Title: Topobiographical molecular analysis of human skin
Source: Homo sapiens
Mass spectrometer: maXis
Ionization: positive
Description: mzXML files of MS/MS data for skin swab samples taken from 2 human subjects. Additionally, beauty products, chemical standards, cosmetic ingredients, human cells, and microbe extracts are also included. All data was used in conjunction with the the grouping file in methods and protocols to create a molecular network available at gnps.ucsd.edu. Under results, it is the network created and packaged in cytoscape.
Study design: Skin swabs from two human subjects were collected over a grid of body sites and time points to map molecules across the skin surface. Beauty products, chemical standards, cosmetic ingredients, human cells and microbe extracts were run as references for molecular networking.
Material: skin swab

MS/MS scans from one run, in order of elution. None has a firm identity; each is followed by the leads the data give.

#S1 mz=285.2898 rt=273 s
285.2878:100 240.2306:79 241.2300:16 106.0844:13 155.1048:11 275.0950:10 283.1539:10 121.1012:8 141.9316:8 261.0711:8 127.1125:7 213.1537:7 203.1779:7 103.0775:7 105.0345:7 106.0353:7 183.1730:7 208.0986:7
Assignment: Ion formula probably C17H37N2O+. A better scan would help confirm this. Confidence 0.70.
Peak formulas, by exact mass: 121.1012 = C9H13+ | 127.1125 = C8H15O+ | 183.1730 = C12H23O+ | 240.2306 = C15H30NO+ (loss of C2H7N) | 285.2878 = C17H37N2O+ (precursor)
Structure candidates for C17H36N2O [M+H]+, most likely first: 0.09 N-[2-(dimethylamino)ethyl]tridecanamide, CCCCCCCCCCCCC(=O)NCCN(C)C | 0.08 N-[3-(Dimethylamino)propyl]dodecanamide, CCCCCCCCCCCC(=O)NCCCN(C)C | 0.04 N-[3-(ethylamino)propyl]dodecanamide, CCCCCCCCCCCC(=O)NCCCNCC | 0.79 not listed

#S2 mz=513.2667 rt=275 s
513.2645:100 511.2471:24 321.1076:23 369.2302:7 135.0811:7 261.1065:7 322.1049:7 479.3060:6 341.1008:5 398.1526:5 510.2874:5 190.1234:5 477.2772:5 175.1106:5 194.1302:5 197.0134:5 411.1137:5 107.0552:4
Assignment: Ion formula probably C24H42NaO10+. Another ion of the same compound would help confirm this.

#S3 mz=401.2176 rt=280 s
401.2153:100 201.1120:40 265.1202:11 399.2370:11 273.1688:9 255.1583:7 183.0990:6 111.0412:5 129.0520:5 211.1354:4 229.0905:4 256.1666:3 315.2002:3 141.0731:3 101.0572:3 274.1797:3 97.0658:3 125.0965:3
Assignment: Ion formula probably C20H33O8+. Confidence 0.58.
Peak formulas, by exact mass: 97.0658 = C6H9O+ | 101.0572 = C5H9O2+ | 125.0965 = C8H13O+ | 129.0520 = C6H9O3+ | 183.0990 = C10H15O3+ | 201.1120 = C10H17O4+ | 229.0905 = C7H17O8+ | 255.1583 = C14H23O4+ | 273.1688 = C14H25O5+ | 401.2153 = C20H33O8+ (precursor)

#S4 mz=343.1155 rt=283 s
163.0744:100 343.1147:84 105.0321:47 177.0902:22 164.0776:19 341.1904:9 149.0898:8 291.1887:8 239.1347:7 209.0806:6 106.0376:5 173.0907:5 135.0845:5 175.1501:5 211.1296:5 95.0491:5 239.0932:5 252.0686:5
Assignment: Likely formula C19H18O6 ([M+H]+, ion C19H19O6+). A better scan would help confirm this. Confidence 0.73.
Peak formulas, by exact mass: 95.0491 = C6H7O+ | 105.0321 = C7H5O+ | 163.0744 = C10H11O2+ | 177.0902 = C11H13O2+ | 209.0806 = C11H13O4+ | 343.1147 = C19H19O6+ (precursor)

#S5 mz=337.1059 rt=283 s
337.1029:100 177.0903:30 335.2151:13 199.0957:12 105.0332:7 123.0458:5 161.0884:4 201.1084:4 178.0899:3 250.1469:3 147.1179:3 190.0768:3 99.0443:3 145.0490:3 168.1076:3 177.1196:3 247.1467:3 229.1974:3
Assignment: [M+Na]+ of C18H18O5; a weak lead is Diethylene glycol dibenzoate, O=C(OCCOCCOC(=O)c1ccccc1)c1ccccc1 or something close to it. Another ion of the same compound would help confirm this. Confidence 0.57.
Peak formulas, by exact mass: 99.0443 = C5H7O2+ | 105.0332 = C7H5O+ | 145.0490 = C6H9O4+ | 177.0903 = C11H13O2+ | 199.0957 = C10H15O4+ | 337.1029 = C18H18NaO5+ (precursor)

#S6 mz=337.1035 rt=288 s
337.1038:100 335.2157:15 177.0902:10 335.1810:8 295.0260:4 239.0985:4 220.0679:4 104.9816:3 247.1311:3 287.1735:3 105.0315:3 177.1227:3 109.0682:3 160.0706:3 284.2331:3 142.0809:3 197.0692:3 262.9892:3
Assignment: Ion formula probably C18H18NaO5+. Another ion of the same compound would help confirm this.

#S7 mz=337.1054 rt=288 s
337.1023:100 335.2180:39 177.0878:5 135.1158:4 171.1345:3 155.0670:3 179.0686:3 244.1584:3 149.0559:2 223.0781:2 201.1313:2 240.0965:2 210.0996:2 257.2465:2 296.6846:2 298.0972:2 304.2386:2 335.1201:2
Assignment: Ion formula probably C18H18NaO5+. Another ion of the same compound would help confirm this.

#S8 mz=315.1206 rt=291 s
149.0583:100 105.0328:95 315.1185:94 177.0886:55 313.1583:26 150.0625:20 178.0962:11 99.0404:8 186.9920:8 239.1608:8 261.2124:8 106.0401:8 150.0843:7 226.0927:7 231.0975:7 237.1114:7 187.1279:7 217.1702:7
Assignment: [M+H]+ of C18H18O5, probably Diethylene glycol dibenzoate, O=C(OCCOCCOC(=O)c1ccccc1)c1ccccc1. Confidence 0.79.
Peak formulas, by exact mass: 105.0328 = C7H5O+ benzoyl | 149.0583 = C9H9O2+ | 177.0886 = C11H13O2+ | 231.0975 = C14H15O3+ (loss of C4H4O2) | 315.1185 = C18H19O5+ (precursor)
Structure candidates for C18H18O5 [M+H]+, most likely first: 0.79 Diethylene glycol dibenzoate, O=C(OCCOCCOC(=O)c1ccccc1)c1ccccc1 | 0.21 not listed

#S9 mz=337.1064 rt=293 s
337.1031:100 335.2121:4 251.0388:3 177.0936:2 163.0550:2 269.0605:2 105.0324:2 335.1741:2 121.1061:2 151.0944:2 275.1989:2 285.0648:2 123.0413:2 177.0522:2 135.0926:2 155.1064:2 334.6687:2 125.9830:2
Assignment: Ion formula probably C18H18NaO5+. Another ion of the same compound would help confirm this.

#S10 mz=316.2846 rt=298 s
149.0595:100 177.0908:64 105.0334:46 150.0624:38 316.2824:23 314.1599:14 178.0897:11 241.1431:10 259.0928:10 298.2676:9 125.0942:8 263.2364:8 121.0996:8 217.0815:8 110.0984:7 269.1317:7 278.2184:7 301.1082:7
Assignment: Ion formula probably C18H38NO3+. A better scan would help confirm this.

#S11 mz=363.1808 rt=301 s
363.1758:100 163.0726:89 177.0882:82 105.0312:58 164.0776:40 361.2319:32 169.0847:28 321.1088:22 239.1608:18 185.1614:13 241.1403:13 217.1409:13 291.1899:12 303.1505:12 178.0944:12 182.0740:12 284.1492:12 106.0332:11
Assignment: Ion formula probably C20H27O6+. A better scan would help confirm this.

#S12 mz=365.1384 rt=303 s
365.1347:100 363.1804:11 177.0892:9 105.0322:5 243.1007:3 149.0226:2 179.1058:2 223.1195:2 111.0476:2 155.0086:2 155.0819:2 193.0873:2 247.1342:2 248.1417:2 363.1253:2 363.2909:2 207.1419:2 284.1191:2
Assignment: Ion formula probably C20H22NaO5+. Another ion of the same compound would help confirm this.

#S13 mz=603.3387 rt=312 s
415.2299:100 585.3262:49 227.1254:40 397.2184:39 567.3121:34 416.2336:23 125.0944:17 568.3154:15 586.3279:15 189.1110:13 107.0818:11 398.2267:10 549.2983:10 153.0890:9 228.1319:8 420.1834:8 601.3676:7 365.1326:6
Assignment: Ion formula probably C30H51O12+.
Peak formulas, by exact mass: 125.0944 = C8H13O+ | 153.0890 = C9H13O2+ | 189.1110 = C9H17O4+ | 227.1254 = C12H19O4+ | 397.2184 = C21H33O7+ | 415.2299 = C21H35O8+ | 549.2983 = C30H45O9+ (loss of 3 H2O) | 567.3121 = C30H47O10+ (loss of 2 H2O) | 585.3262 = C30H49O11+ (loss of H2O)

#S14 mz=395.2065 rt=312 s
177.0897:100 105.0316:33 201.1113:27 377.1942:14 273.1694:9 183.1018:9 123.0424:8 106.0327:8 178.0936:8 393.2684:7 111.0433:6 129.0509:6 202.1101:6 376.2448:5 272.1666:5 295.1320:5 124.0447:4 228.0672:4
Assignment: Ion formula probably C21H31O7+. Another ion of the same compound would help confirm this. Confidence 0.60.
Peak formulas, by exact mass: 105.0316 = C7H5O+ | 111.0433 = C6H7O2+ | 123.0424 = C7H7O2+ | 177.0897 = C11H13O2+ | 183.1018 = C10H15O3+ | 201.1113 = C10H17O4+ | 273.1694 = C14H25O5+ | 295.1320 = C19H19O3+ | 377.1942 = C21H29O6+ (loss of H2O)

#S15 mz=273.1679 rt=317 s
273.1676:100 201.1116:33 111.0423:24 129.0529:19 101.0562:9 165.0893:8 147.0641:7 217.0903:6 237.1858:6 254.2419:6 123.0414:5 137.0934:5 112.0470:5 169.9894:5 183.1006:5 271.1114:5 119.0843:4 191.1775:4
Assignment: Ion formula probably C14H25O5+. A better scan would help confirm this. Confidence 0.74.
Peak formulas, by exact mass: 111.0423 = C6H7O2+ | 119.0843 = C9H11+ | 129.0529 = C6H9O3+ | 147.0641 = C6H11O4+ | 183.1006 = C10H15O3+ (loss of C4H10O2) | 201.1116 = C10H17O4+ (loss of C4H8O) | 273.1676 = C14H25O5+ (precursor)

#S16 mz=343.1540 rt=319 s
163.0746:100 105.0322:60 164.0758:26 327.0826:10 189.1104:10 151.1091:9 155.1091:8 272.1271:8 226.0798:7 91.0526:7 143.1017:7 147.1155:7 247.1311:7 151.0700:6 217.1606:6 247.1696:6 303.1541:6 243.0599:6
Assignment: [M+H]+ of C20H22O5; a weak lead is Di(propylene glycol) dibenzoate, CC(COCC(C)OC(=O)c1ccccc1)OC(=O)c1ccccc1 or something close to it. Confidence 0.59.
Peak formulas, by exact mass: 91.0526 = C7H7+ | 105.0322 = C7H5O+ | 147.1155 = C11H15+ | 151.1091 = C10H15O+ | 163.0746 = C10H11O2+ | 189.1104 = C9H17O4+ | 247.1311 = C15H19O3+ (loss of C5H4O2)
Structure candidates for C20H22O5 [M+H]+, most likely first: 0.43 Di(propylene glycol) dibenzoate, CC(COCC(C)OC(=O)c1ccccc1)OC(=O)c1ccccc1 | 0.22 2-(2-benzoyloxypropoxy)propyl benzoate, CC(COC(=O)c1ccccc1)OCC(C)OC(=O)c1ccccc1 | 0.10 3-(3-benzoyloxypropoxy)propyl benzoate, O=C(OCCCOCCCOC(=O)c1ccccc1)c1ccccc1 | 0.25 not listed

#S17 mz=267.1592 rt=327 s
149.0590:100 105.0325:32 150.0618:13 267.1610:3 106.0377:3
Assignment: [M+H]+ of C15H22O4, probably 2-(2-butoxyethoxy)ethyl benzoate, CCCCOCCOCCOC(=O)c1ccccc1. Class: Benzene and substituted derivatives. Confidence 0.71.
Peak formulas, by exact mass: 105.0325 = C7H5O+ benzoyl | 149.0590 = C9H9O2+
Structure candidates for C15H22O4 [M+H]+, most likely first: 0.71 2-(2-butoxyethoxy)ethyl benzoate, CCCCOCCOCCOC(=O)c1ccccc1 | 0.29 not listed

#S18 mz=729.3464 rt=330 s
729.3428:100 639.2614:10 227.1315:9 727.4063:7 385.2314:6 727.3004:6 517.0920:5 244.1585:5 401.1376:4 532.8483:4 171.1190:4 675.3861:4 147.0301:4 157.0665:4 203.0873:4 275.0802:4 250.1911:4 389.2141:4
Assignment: Ion formula probably C34H58KO14+. Another ion of the same compound would help confirm this.

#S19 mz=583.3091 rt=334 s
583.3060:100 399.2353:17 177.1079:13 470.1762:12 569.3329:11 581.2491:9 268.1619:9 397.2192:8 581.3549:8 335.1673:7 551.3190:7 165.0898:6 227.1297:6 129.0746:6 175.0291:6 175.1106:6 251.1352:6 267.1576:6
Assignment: Ion formula probably C28H48NaO11+. Another ion of the same compound would help confirm this.

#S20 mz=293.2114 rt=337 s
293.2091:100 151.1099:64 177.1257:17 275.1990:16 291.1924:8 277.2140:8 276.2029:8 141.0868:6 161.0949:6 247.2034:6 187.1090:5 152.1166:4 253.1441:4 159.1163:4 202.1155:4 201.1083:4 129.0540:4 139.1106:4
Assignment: Ion formula probably C18H29O3+. Confidence 0.60.
Peak formulas, by exact mass: 129.0540 = C6H9O3+ | 139.1106 = C9H15O+ | 151.1099 = C10H15O+ | 159.1163 = C12H15+ | 161.0949 = C11H13O+ | 177.1257 = C12H17O+ | 247.2034 = C17H27O+ (loss of CH2O2) | 275.1990 = C18H27O2+ (loss of H2O) | 293.2091 = C18H29O3+ (precursor)
Structure candidates for C18H28O3 [M+H]+, most likely first: 0.14 Mueggelone, CCC=CCC1OC1C=CC1CCCCCCCC(=O)O1 | 0.06 (3-acetyl-1-adamantyl) 2,2-dimethylbutanoate, CCC(C)(C)C(=O)OC12CC3CC(C1)CC(C(C)=O)(C3)C2 | 0.80 not listed

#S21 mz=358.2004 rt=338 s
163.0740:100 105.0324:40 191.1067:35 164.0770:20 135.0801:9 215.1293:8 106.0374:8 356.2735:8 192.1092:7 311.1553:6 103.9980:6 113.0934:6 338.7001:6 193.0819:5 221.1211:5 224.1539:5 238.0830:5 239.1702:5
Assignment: Ion formula probably C21H28NO4+. Confidence 0.84.
Peak formulas, by exact mass: 103.9980 = C2H2NO4+ | 105.0324 = C7H5O+ | 135.0801 = C9H11O+ | 163.0740 = C10H11O2+ | 191.1067 = C12H15O2+

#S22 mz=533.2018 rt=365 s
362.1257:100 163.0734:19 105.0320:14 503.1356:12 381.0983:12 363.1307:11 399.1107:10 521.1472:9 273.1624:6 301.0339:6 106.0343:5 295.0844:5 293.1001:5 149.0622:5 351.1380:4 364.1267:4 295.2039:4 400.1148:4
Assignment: Tentatively C#CCN(Cc1cc2c(=O)[nH]c(C)nc2cc1C)c1ccc(C(=O)NC(CCc2nn[nH]n2)C(=O)O)c(F)c1 (C26H25FN8O4, [M+H]+). A better scan would help confirm this. Confidence 0.68.
Peak formulas, by exact mass: 105.0320 = C7H5O+
Structure candidates for C26H25FN8O4 [M+H]+, most likely first: 0.68 C#CCN(Cc1cc2c(=O)[nH]c(C)nc2cc1C)c1ccc(C(=O)NC(CCc2nn[nH]n2)C(=O)O)c(F)c1 | 0.32 not listed

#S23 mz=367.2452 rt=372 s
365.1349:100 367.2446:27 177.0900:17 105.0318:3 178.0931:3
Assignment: The ion is C19H36NaO5+. Another ion of the same compound would help confirm this. Much of the strong signal is not assigned to this ion.

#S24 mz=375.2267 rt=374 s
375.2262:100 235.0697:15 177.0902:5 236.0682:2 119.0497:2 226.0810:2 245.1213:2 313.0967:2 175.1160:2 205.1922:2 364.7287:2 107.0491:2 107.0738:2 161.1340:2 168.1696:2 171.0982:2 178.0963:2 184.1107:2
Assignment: Ion formula probably C21H31N2O4+. Another ion of the same compound would help confirm this. Confidence 0.51.
Peak formulas, by exact mass: 107.0491 = C7H7O+ | 119.0497 = C8H7O+ | 177.0902 = C11H13O2+ | 184.1107 = C13H14N+ | 235.0697 = C11H11N2O4+ | 375.2262 = C21H31N2O4+ (precursor)

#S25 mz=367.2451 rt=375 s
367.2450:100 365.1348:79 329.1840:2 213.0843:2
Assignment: The ion is C19H36NaO5+. Another ion of the same compound would help confirm this.
